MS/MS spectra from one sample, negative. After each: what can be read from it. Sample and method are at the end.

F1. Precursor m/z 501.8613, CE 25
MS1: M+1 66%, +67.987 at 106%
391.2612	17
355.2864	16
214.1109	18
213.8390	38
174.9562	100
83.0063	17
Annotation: Reads as inorganic or metal-containing ion. This scan alone may not settle the call. RT = 339 s

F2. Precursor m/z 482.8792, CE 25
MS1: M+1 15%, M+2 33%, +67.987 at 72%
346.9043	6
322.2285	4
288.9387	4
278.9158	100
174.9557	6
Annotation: Reads as inorganic or metal-containing ion. RT = 346 s

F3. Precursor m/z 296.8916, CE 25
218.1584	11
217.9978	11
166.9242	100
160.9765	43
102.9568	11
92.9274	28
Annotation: Reads as inorganic or metal-containing ion. The spectrum may be mixed. RT = 341 s

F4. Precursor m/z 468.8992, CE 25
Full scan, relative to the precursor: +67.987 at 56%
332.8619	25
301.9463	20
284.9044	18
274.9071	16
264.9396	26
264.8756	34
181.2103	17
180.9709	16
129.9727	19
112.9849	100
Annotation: Reads as inorganic or metal-containing ion. RT = 342 s

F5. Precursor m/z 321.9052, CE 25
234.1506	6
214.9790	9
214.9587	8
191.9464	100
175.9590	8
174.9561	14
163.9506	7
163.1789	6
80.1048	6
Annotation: Reads as inorganic or metal-containing ion. RT = 344 s

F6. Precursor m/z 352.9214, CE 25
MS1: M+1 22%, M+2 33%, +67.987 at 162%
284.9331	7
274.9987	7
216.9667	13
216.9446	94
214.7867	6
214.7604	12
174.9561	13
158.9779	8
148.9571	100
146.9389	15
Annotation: Reads as inorganic or metal-containing ion. RT = 340 s

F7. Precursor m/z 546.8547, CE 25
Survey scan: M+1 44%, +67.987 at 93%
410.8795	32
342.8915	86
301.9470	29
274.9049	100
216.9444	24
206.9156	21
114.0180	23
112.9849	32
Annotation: Reads as inorganic or metal-containing ion. RT = 340 s

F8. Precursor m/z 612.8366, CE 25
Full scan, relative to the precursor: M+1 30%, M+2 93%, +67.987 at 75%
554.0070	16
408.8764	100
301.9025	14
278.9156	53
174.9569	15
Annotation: Reads as inorganic or metal-containing ion. RT = 342 s

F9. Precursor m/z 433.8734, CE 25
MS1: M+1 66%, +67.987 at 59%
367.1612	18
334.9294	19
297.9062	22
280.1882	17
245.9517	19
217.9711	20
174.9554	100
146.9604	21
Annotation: Reads as inorganic or metal-containing ion. RT = 340 s

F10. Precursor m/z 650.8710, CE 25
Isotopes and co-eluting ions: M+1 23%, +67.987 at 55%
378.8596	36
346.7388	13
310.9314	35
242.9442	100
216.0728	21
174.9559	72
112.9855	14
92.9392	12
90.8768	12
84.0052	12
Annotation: Reads as inorganic or metal-containing ion. RT = 345 s

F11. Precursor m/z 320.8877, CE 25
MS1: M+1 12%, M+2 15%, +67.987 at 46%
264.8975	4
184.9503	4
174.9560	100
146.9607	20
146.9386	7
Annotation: Reads as inorganic or metal-containing ion. RT = 339 s

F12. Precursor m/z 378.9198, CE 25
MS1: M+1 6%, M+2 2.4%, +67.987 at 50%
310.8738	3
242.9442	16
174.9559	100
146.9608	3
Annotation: Reads as inorganic or metal-containing ion. RT = 342 s

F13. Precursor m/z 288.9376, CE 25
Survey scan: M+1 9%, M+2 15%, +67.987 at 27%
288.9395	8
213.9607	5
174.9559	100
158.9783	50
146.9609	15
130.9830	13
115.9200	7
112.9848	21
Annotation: Reads as inorganic or metal-containing ion. RT = 339 s

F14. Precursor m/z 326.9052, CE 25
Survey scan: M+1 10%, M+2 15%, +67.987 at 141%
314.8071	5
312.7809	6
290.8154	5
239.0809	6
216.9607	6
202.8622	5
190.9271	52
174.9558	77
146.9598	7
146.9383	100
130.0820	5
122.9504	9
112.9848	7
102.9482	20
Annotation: Reads as inorganic or metal-containing ion. RT = 345 s

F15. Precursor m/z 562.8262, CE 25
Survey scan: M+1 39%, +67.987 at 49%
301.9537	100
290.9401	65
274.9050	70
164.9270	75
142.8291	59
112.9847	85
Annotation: Reads as inorganic or metal-containing ion. RT = 343 s

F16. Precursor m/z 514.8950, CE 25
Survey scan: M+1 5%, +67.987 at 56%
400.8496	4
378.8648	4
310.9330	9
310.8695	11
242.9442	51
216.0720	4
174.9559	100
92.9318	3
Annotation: Reads as inorganic or metal-containing ion. RT = 341 s

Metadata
Sample origin: Homo sapiens
Instrument: ABI Sciex 6600 TripleTOF
Sample: material: Cultured cells; genotype: circLARP2 knockout; strain: PLC/PRF/5 (PLC) hepatocellular carcinoma cell line; chromatography: HILIC; ACQUITY UPLC BEH Amide (100 x 2.1mm,1.7um)
Project: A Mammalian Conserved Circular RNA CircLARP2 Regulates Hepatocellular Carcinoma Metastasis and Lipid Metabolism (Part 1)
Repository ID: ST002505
